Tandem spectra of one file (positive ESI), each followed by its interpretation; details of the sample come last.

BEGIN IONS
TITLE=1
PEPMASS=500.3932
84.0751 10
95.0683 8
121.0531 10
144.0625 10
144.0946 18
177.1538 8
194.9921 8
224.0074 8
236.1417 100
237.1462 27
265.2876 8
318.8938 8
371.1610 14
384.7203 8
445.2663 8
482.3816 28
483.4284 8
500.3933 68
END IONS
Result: Best ion formula, uncertain: C28H54NO6+. RT = 6.8 min.
Peak formulas, by exact mass: 500.3933 C28H54NO6+ (precursor); 482.3816 C28H52NO5+; 265.2876 C19H37+; 236.1417 C14H20O3+•

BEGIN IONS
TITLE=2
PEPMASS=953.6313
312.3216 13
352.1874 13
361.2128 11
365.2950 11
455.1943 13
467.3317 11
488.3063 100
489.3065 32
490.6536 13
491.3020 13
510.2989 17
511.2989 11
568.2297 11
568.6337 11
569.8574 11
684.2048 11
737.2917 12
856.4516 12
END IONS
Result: Best ion formula, uncertain: C46H96N2NaO12P2+. This ion alone may not settle the call. RT = 7.0 min

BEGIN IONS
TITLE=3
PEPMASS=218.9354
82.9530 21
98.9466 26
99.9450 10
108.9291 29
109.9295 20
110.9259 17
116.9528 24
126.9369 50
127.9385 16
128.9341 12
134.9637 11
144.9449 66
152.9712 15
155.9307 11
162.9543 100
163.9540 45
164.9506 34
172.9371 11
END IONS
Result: Reads as inorganic or metal-containing ion. RT = 0.2 min

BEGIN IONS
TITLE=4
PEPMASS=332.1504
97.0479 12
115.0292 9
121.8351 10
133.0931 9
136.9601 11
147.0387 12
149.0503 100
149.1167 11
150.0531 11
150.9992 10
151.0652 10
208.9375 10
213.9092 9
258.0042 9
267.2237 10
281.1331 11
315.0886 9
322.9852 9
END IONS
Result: By mass alone: 149.1167 C7H17O3+. No confident formula. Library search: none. RT = 5.1 min

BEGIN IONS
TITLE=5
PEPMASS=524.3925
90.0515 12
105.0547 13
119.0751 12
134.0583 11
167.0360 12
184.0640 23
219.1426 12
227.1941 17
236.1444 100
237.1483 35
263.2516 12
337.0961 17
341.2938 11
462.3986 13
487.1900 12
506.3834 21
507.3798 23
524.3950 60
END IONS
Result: Neutral losses: H2O to 506.3834. By mass alone: 105.0547 C4H9O3+. No confident formula. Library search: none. RT = 6.6 min

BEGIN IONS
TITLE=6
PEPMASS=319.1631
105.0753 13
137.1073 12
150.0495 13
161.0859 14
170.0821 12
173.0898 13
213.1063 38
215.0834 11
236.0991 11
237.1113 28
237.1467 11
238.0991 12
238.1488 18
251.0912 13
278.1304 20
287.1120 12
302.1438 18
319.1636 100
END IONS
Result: By mass alone: 170.0821 C8H12NO3+, 137.1073 C8H13N2+. No confident formula. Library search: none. RT = 12.0 min

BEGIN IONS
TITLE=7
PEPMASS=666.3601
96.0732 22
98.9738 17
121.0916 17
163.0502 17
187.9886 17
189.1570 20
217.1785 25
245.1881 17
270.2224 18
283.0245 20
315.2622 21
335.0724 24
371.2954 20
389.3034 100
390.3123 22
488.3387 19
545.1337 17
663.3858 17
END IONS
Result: No confident formula. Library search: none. RT = 6.7 min

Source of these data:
Source given for the study: Porites
Acquired on: maXis
Study design: Metabolomics of coral and algal interface samples, with Porites coral listed as the organism. Blanks and pooled QC runs are included.
Method: maXis QTOF
Project: Coral Interface Metabolomics
